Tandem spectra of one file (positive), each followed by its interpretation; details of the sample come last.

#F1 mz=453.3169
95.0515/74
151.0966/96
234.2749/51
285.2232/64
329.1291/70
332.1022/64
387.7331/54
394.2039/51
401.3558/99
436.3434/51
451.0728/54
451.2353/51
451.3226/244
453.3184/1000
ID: Tentative composition C24H46NaO6+. A better scan would help confirm this. Eluted at 8.0 min.

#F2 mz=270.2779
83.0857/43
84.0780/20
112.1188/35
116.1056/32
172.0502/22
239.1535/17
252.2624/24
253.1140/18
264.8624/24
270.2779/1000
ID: Tentative composition C17H36NO+. Eluted at 8.1 min.

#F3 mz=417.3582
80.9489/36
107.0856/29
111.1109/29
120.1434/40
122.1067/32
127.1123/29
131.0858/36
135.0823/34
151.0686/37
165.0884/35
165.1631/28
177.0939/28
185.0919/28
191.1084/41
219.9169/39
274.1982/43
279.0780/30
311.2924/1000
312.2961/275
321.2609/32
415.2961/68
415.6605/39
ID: [M+H]+ of C24H48O5; a weak lead is 2-[2-(2-hydroxyethoxy)ethoxy]ethyl octadecanoate, CCCCCCCCCCCCCCCCCC(=O)OCCOCCOCCO or something close to it. Class: Fatty Acyls. Eluted at 8.2 min.
Annotated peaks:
m/z 311.2924 C20H39O2+ loss of C4H10O3
Candidates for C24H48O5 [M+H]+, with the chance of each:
2-[2-(2-hydroxyethoxy)ethoxy]ethyl octadecanoate, CCCCCCCCCCCCCCCCCC(=O)OCCOCCOCCO: 0.39
2-[2-(2-hydroxyethoxy)ethoxy]ethyl 16-methylheptadecanoate, CC(C)CCCCCCCCCCCCCCC(=O)OCCOCCOCCO: 0.24
other: 0.37

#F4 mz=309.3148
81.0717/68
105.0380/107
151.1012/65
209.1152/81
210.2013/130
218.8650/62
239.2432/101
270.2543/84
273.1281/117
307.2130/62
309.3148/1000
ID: Tentative composition C21H41O+. A better scan would help confirm this. Eluted at 8.1 min.

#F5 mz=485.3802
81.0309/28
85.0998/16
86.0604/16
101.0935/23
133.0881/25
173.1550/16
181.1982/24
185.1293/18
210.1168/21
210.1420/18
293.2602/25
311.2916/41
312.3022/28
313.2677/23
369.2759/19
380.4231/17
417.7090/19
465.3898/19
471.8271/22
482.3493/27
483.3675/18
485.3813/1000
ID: Tentative composition C28H53O6+. A better scan would help confirm this. Eluted at 7.9 min.

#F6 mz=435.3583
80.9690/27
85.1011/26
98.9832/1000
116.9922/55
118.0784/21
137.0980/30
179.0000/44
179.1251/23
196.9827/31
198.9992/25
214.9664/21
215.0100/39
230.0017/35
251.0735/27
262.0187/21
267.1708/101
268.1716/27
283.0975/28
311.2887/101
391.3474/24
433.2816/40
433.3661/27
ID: Tentatively Tris(2-ethylhexyl)phosphate, CCCCC(CC)COP(=O)(OCC(CC)CCCC)OCC(CC)CCCC (C24H51O4P, [M+H]+). Class: Organic phosphoric acids and derivatives. A better scan would help confirm this. Eluted at 8.2 min.
Annotated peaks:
m/z 267.1708 C12H28O4P+ loss of C12H24
m/z 98.9832 H4O4P+
Candidates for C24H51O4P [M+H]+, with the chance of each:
Tris(2-ethylhexyl)phosphate, CCCCC(CC)COP(=O)(OCC(CC)CCCC)OCC(CC)CCCC: 0.53
trioctyl phosphate, CCCCCCCCOP(=O)(OCCCCCCCC)OCCCCCCCC: 0.06
other: 0.41

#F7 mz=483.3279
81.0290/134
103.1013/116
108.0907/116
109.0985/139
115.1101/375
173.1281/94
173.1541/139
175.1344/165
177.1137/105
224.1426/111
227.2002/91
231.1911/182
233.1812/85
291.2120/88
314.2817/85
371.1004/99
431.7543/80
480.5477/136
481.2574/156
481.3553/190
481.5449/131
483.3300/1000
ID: Tentative composition C25H48NaO7+. This ion alone may not settle the call. Eluted at 8.0 min.

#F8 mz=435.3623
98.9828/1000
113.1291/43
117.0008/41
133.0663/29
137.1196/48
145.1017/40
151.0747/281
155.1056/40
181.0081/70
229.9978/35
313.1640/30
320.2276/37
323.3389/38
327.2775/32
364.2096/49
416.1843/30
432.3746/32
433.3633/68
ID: Tentative composition C24H52O4P+. A better scan would help confirm this. Eluted at 7.9 min.

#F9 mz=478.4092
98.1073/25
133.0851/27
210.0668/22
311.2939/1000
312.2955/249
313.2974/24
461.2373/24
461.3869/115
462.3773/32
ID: The ion is C26H56NO6+. Much of the strong signal is not assigned to this ion. Eluted at 8.2 min.

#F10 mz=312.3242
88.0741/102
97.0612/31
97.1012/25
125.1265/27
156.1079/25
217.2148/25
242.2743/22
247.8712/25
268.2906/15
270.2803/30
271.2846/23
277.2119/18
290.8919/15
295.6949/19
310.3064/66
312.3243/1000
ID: The ion is C20H42NO+. A better scan would help confirm this. Eluted at 8.0 min.

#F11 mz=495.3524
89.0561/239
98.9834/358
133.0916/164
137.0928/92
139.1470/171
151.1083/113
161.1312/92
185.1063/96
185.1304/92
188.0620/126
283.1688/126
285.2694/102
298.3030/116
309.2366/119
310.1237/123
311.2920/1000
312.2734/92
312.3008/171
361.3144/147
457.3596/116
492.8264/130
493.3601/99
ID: Tentative composition C24H52N2O6P+. A better scan would help confirm this. Eluted at 7.9 min.
Annotated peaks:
m/z 311.2920 C20H39O2+ loss of C4H13N2O4P
m/z 185.1063 C12H13N2+
m/z 161.1312 C12H17+
m/z 151.1083 C5H15N2O3+
m/z 139.1470 C10H19+
m/z 98.9834 H4O4P+

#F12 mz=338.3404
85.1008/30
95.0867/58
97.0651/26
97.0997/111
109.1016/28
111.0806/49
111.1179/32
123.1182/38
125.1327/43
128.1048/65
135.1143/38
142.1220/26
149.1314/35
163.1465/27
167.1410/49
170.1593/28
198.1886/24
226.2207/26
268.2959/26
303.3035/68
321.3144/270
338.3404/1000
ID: The ion is C22H44NO+. A better scan would help confirm this. Eluted at 8.3 min.
Annotated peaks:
m/z 338.3404 C22H44NO+ (precursor)
m/z 321.3144 C22H41O+ loss of NH3
m/z 303.3035 C22H39+ loss of H2O + NH3
m/z 149.1314 C11H17+ loss of C11H27NO
m/z 142.1220 C8H16NO+ loss of C14H28
m/z 125.1327 C9H17+
m/z 111.0806 C7H11O+
m/z 109.1016 C8H13+
m/z 97.0651 C6H9O+
m/z 85.1008 C6H13+

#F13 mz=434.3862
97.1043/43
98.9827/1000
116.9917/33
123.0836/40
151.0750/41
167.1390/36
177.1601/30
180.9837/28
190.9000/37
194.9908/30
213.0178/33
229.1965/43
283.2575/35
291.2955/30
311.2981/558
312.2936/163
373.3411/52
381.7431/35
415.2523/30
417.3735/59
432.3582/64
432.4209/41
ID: C24H52NO5+; most likely C24H48O5 as [M+NH4]+. No structure assigned. Much of the strong signal is not assigned to this ion. Eluted at 8.2 min.

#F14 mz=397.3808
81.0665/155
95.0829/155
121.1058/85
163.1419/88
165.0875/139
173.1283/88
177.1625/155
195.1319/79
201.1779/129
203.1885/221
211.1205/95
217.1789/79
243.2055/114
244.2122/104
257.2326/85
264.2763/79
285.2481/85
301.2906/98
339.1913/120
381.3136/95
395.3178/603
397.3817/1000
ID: Tentative composition C29H49+. A better scan would help confirm this. Much of the strong signal is not assigned to this ion. Eluted at 8.3 min.

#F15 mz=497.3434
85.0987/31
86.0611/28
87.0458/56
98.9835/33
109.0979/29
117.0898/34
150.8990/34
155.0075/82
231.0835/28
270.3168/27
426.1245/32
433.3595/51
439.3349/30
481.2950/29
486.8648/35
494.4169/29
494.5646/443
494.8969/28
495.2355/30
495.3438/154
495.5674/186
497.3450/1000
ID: Tentative composition C28H49O7+. A better scan would help confirm this. Eluted at 8.0 min.

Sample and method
Species: Homo sapiens
Acquired on: maXis
Study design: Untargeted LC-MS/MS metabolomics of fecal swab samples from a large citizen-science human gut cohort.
Material: feces
Extract: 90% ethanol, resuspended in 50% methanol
Project: AmericanGut3K dataset
Tags: Fecal
Repository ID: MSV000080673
